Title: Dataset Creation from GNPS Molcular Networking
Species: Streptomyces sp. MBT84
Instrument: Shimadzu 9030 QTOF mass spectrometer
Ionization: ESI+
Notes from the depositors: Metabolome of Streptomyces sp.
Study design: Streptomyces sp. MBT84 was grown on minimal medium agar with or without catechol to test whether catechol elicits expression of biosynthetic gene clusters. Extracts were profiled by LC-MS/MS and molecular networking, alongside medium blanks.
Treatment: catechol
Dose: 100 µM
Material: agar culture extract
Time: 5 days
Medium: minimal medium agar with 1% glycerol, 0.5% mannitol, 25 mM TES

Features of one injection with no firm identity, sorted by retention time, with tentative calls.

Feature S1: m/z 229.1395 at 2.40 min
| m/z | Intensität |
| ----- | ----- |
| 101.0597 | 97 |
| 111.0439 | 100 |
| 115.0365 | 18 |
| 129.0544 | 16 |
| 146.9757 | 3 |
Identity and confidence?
No annotation.

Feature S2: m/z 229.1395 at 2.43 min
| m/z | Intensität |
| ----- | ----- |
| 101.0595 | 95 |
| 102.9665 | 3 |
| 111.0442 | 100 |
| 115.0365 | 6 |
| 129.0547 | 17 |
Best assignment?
Unassigned.

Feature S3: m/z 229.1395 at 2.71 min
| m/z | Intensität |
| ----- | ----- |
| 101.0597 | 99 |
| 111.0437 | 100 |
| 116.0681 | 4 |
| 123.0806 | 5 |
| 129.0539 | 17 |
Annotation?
Unknown.

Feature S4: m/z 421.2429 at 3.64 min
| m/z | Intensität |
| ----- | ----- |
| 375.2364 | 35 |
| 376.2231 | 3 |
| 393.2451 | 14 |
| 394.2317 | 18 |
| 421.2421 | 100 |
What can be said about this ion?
Ion C19H34N4NaO5+, likely [M+Na]+ of C19H34N4O5; structure open. This ion alone may not settle the call.
Assigned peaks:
- 421.2421 C19H34N4NaO5+ precursor
- 394.2317 C18H33N3NaO5+ (loss of HCN)
- 375.2364 C18H32N4NaO3+ (loss of CH2O2)

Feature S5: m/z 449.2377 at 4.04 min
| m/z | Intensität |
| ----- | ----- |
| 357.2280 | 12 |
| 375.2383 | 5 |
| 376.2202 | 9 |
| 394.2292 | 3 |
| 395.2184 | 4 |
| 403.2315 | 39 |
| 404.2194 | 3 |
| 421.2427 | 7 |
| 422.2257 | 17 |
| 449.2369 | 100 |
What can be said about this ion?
Precursor loses HCN to 422.2257, CO to 421.2427, CH2O2 to 403.2315, C2H2O3 to 375.2383. Ranked ion formulas (unconfirmed): C20H34N4NaO6+ 0.12.

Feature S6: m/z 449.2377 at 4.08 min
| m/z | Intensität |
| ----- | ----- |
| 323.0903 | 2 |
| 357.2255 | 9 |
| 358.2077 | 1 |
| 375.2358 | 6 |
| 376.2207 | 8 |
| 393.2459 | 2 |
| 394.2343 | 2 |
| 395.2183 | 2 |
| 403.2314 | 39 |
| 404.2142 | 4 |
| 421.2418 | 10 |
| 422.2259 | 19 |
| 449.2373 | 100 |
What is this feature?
Precursor loses HCN to 422.2259, CO to 421.2418, CH2O2 to 403.2314, C2H2O3 to 375.2358. Ranked ion formulas (unconfirmed): C20H34N4NaO6+ 0.08.

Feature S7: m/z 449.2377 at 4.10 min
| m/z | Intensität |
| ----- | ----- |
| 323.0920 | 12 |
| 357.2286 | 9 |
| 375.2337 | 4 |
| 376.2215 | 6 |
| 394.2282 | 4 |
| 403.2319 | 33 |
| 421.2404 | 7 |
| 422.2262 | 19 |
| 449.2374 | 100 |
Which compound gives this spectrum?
Precursor loses HCN to 422.2262, CH2O2 to 403.2319.

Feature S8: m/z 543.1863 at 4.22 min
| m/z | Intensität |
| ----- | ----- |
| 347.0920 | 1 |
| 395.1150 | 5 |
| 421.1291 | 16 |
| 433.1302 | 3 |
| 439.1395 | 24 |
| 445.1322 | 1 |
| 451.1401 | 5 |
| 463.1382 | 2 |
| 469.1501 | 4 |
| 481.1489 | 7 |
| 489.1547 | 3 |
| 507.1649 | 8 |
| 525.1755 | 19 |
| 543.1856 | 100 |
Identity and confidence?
Ion formula probably C28H31O11+.
Assigned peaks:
- 543.1856 C28H31O11+ precursor
- 525.1755 C28H29O10+ (loss of H2O)
- 507.1649 C28H27O9+ (loss of 2 H2O)
- 489.1547 C28H25O8+ (loss of 3 H2O)
- 481.1489 C26H25O9+ (loss of C2H6O2)
- 469.1501 C25H25O9+ (loss of C3H6O2)
- 463.1382 C26H23O8+ (loss of C2H8O3)
- 451.1401 C25H23O8+ (loss of C3H8O3)
- 439.1395 C24H23O8+
- 421.1291 C24H21O7+
- 347.0920 C21H15O5+

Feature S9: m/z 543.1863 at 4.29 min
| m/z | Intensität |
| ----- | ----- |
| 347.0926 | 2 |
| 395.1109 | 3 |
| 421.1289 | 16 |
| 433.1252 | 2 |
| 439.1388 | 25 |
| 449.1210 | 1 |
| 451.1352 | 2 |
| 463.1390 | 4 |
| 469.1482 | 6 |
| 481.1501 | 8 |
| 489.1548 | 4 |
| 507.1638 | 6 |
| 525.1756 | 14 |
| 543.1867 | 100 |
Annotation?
Ion formula probably C28H31O11+.
Assigned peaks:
- 543.1867 C28H31O11+ precursor
- 525.1756 C28H29O10+ (loss of H2O)
- 507.1638 C28H27O9+ (loss of 2 H2O)
- 489.1548 C28H25O8+ (loss of 3 H2O)
- 481.1501 C26H25O9+ (loss of C2H6O2)
- 469.1482 C25H25O9+ (loss of C3H6O2)
- 463.1390 C26H23O8+ (loss of C2H8O3)
- 449.1210 C25H21O8+ (loss of C3H10O3)
- 439.1388 C24H23O8+
- 421.1289 C24H21O7+
- 395.1109 C22H19O7+
- 347.0926 C21H15O5+

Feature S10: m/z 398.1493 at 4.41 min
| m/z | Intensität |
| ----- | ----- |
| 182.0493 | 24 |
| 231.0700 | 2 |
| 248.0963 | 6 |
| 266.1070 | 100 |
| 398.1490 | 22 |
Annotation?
Likely 2-Methylthioribosyl-trans-zeatin, CSc1nc(NCC=C(C)CO)c2ncn(C3OC(CO)C(O)C3O)c2n1 (C16H23N5O5S, [M+H]+).
Assigned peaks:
- 398.1490 C16H24N5O5S+ precursor
- 266.1070 C11H16N5OS+ (*n1cnc2c(NCC=C(C)CO)nc(SC)nc21)
- 248.0963 C11H14N5S+
- 182.0493 C6H8N5S+
Chance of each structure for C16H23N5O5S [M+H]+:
- 2-Methylthioribosyl-trans-zeatin, CSc1nc(NCC=C(C)CO)c2ncn(C3OC(CO)C(O)C3O)c2n1: 0.71
- not listed: 0.29

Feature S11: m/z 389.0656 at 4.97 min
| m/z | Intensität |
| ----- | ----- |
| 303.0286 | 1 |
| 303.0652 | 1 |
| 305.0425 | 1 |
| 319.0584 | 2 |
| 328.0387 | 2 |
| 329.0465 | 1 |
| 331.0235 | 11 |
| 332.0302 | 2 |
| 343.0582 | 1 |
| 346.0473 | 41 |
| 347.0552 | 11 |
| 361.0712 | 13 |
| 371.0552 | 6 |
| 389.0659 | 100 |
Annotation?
Ion C22H13O7+, likely [M+H]+ of C22H12O7; structure open.
Assigned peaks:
- 389.0659 C22H13O7+ precursor
- 361.0712 C21H13O6+ (loss of CO)
- 347.0552 C20H11O6+ (loss of C2H2O)

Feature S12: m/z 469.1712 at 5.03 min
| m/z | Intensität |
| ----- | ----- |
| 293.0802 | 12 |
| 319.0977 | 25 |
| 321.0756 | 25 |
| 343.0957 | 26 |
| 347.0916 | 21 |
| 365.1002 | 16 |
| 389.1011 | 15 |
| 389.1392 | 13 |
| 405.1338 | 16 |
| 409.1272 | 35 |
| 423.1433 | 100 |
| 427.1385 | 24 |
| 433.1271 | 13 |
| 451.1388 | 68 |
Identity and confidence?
Ranked ion formulas (unconfirmed): C23H25N4O7+ 0.08.

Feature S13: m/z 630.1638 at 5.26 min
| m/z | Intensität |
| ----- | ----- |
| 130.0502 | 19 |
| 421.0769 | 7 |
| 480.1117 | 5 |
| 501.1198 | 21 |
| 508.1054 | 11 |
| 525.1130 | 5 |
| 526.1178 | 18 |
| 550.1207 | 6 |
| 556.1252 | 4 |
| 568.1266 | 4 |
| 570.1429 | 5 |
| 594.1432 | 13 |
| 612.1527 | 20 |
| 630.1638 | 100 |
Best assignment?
Precursor loses H2O to 612.1527, 2 H2O to 594.1432, C2H4O2 to 570.1429, C5H7NO3 to 501.1198. Fragments with one fitting formula: 130.0502 C5H8NO3+.

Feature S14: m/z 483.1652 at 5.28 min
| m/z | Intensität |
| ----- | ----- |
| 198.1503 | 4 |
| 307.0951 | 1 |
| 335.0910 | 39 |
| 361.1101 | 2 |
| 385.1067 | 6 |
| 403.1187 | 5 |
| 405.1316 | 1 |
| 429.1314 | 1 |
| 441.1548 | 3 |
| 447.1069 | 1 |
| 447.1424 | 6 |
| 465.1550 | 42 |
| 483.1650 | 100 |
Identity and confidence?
Ion formula probably C26H27O9+.
Assigned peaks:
- 483.1650 C26H27O9+ precursor
- 465.1550 C26H25O8+ (loss of H2O)
- 447.1424 C26H23O7+ (loss of 2 H2O)
- 441.1548 C24H25O8+ (loss of C2H2O)
- 403.1187 C24H19O6+ (loss of C2H8O3)
- 385.1067 C24H17O5+ (loss of C2H10O4)
- 335.0910 C20H15O5+

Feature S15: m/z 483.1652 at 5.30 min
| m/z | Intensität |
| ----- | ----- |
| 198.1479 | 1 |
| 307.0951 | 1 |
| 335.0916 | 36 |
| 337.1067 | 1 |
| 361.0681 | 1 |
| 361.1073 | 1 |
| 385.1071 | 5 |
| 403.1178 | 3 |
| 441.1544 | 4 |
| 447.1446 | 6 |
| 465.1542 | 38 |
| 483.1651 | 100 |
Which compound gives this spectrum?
Ion formula probably C26H27O9+.
Assigned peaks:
- 483.1651 C26H27O9+ precursor
- 465.1542 C26H25O8+ (loss of H2O)
- 447.1446 C26H23O7+ (loss of 2 H2O)
- 441.1544 C24H25O8+ (loss of C2H2O)
- 403.1178 C24H19O6+ (loss of C2H8O3)
- 385.1071 C24H17O5+ (loss of C2H10O4)
- 335.0916 C20H15O5+

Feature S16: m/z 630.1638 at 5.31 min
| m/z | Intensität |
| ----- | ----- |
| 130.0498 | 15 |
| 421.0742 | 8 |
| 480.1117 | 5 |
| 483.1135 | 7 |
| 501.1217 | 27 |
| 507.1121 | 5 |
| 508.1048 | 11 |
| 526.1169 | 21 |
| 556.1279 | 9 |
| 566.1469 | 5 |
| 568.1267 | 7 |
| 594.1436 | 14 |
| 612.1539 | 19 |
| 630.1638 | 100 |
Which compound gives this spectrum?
Precursor loses H2O to 612.1539, 2 H2O to 594.1436, CH2O2 + H2O to 566.1469, C5H7NO3 to 501.1217. Fragments with one fitting formula: 130.0498 C5H8NO3+.

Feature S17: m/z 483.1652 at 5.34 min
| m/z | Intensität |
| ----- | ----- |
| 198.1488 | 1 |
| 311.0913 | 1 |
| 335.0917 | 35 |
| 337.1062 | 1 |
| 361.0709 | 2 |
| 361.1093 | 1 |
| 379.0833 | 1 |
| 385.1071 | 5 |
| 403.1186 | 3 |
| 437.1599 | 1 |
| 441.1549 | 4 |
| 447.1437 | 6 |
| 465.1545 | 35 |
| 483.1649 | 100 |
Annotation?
Ion formula probably C26H27O9+.
Assigned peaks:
- 483.1649 C26H27O9+ precursor
- 465.1545 C26H25O8+ (loss of H2O)
- 447.1437 C26H23O7+ (loss of 2 H2O)
- 441.1549 C24H25O8+ (loss of C2H2O)
- 403.1186 C24H19O6+ (loss of C2H8O3)
- 385.1071 C24H17O5+ (loss of C2H10O4)
- 335.0917 C20H15O5+

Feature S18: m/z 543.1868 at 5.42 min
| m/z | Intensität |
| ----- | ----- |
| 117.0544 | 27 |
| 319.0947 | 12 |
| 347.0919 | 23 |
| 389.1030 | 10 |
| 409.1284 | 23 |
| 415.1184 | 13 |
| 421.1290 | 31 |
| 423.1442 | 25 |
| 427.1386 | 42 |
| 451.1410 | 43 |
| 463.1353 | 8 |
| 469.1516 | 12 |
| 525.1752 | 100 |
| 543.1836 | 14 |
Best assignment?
Ion formula probably C28H31O11+.
Assigned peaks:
- 543.1836 C28H31O11+ precursor
- 525.1752 C28H29O10+ (loss of H2O)
- 427.1386 C23H23O8+
- 423.1442 C24H23O7+
- 421.1290 C24H21O7+
- 415.1184 C25H19O6+
- 409.1284 C23H21O7+
- 347.0919 C21H15O5+
- 117.0544 C5H9O3+

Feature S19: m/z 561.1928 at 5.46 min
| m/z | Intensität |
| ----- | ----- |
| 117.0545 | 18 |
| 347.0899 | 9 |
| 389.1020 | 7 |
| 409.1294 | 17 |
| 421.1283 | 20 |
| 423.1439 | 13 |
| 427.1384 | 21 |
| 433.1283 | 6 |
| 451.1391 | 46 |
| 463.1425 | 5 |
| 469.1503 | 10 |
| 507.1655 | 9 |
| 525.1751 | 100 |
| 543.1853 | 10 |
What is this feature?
Fragments with one fitting formula: 117.0545 C5H9O3+. Ranked ion formulas (unconfirmed): C30H27F2N4O5+ 0.10.

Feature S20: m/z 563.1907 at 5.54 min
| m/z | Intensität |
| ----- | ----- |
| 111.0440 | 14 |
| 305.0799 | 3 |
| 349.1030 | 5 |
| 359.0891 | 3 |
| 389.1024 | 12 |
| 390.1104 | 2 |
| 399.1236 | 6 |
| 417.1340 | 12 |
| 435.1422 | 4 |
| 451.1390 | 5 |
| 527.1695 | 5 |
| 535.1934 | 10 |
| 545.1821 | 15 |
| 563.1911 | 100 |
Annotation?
Ion formula probably C31H31O10+.
Assigned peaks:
- 563.1911 C31H31O10+ precursor
- 545.1821 C31H29O9+ (loss of H2O)
- 527.1695 C31H27O8+ (loss of 2 H2O)
- 451.1390 C25H23O8+
- 435.1422 C25H23O7+
- 417.1340 C25H21O6+
- 399.1236 C25H19O5+
- 390.1104 C23H18O6+•
- 389.1024 C23H17O6+
- 305.0799 C19H13O4+
- 111.0440 C6H7O2+
Chance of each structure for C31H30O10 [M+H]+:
- Moromycin B, CC1OC2OC3C(C)OC(c4ccc5c(c4O)C(=O)c4ccc6c(c4C5=O)C(=O)CC(C)(O)C6)CC3OC2CC1=O: 0.26
- Grincamycin L, CC1OC(OC2CCC(c3ccc4c(c3O)C(=O)c3cc5c(c(O)c3C4=O)CC(C)(O)CC5=O)OC2C)C=CC1=O: 0.21
- not listed: 0.53

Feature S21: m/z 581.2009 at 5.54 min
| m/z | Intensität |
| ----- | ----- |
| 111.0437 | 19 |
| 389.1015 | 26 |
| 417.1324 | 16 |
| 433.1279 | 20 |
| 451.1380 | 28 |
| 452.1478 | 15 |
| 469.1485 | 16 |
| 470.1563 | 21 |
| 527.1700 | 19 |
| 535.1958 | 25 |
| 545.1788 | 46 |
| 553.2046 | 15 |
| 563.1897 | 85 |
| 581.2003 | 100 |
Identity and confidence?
Ion C31H33O11+, likely [M+H]+ of C31H32O11; structure open.
Assigned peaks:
- 581.2003 C31H33O11+ precursor
- 563.1897 C31H31O10+ (loss of H2O)
- 553.2046 C30H33O10+ (loss of CO)
- 545.1788 C31H29O9+ (loss of 2 H2O)
- 535.1958 C30H31O9+ (loss of CH2O2)
- 527.1700 C31H27O8+ (loss of 3 H2O)
- 470.1563 C25H26O9+•
- 469.1485 C25H25O9+
- 452.1478 C25H24O8+•
- 451.1380 C25H23O8+
- 433.1279 C25H21O7+
- 417.1324 C25H21O6+
- 389.1015 C23H17O6+
- 111.0437 C6H7O2+

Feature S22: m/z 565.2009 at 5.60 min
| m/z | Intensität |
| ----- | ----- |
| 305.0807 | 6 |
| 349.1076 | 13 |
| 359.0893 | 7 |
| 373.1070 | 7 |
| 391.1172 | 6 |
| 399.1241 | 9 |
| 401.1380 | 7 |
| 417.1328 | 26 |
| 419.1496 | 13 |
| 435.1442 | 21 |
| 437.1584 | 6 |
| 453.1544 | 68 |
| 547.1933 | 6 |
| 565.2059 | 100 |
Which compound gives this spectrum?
Ion C31H31O10+, likely [M+H]+ of C31H30O10; structure open. The selected precursor is its M+2 isotope peak.

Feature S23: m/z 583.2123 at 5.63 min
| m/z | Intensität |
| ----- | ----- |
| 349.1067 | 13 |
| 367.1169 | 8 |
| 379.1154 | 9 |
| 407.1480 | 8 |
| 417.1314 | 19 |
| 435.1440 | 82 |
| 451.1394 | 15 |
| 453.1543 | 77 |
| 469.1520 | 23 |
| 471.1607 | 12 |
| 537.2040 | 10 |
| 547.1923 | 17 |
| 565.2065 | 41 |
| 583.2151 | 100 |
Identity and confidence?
Precursor loses 2 H2O to 547.1923.

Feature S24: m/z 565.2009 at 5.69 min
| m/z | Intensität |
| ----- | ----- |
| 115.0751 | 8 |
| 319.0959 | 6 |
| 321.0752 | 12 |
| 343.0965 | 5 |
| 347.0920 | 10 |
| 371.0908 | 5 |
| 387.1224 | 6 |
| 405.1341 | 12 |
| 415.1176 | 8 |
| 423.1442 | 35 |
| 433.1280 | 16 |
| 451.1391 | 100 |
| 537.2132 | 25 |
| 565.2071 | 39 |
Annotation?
Fragments with one fitting formula: 115.0751 C6H11O2+. Ranked ion formulas (unconfirmed): C30H33N2O7S+ 0.17.

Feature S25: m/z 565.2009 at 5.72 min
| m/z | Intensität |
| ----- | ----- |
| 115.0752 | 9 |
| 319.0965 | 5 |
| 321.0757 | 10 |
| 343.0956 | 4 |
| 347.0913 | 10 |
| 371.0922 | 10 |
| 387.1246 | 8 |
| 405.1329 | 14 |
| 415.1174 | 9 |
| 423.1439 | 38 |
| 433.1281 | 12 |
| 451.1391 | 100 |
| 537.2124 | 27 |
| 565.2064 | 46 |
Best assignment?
Ion formula probably C31H31O10+. The selected precursor is its M+2 isotope peak.

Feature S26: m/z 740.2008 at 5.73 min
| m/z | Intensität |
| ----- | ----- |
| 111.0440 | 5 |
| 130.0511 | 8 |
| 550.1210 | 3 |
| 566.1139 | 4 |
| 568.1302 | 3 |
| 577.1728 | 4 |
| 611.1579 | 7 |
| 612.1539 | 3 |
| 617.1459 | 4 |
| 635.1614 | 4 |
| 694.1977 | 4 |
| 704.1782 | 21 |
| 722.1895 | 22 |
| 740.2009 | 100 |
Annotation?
Precursor loses H2O to 722.1895, 2 H2O to 704.1782, C5H7NO3 to 611.1579. Fragments with one fitting formula: 111.0440 C6H7O2+.

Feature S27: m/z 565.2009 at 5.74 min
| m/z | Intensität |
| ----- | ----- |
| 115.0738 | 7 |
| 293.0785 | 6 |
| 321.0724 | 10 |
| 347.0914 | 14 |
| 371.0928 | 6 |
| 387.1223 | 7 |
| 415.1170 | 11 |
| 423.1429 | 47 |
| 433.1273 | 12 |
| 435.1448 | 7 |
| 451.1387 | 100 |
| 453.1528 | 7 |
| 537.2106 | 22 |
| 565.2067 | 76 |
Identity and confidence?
Ion formula probably C31H31O10+. The selected precursor is its M+2 isotope peak.

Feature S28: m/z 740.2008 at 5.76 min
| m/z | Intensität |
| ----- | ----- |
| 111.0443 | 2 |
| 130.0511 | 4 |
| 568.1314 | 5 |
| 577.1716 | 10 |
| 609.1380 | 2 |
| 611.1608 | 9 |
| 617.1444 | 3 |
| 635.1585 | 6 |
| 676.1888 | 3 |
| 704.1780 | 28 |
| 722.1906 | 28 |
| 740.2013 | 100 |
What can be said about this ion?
Precursor loses H2O to 722.1906, 2 H2O to 704.1780. Fragments with one fitting formula: 111.0443 C6H7O2+.

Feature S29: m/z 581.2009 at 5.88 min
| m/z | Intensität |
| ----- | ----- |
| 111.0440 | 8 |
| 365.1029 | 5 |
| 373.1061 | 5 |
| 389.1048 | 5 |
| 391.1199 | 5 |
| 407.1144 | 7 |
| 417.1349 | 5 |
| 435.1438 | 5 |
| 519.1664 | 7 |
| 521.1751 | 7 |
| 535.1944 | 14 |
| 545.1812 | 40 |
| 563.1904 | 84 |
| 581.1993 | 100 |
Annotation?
Ion formula probably C31H33O11+.
Assigned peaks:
- 581.1993 C31H33O11+ precursor
- 563.1904 C31H31O10+ (loss of H2O)
- 545.1812 C31H29O9+ (loss of 2 H2O)
- 535.1944 C30H31O9+ (loss of CH2O2)
- 519.1664 C29H27O9+ (loss of C2H6O2)
- 435.1438 C25H23O7+
- 373.1061 C23H17O5+
- 365.1029 C21H17O6+
- 111.0440 C6H7O2+
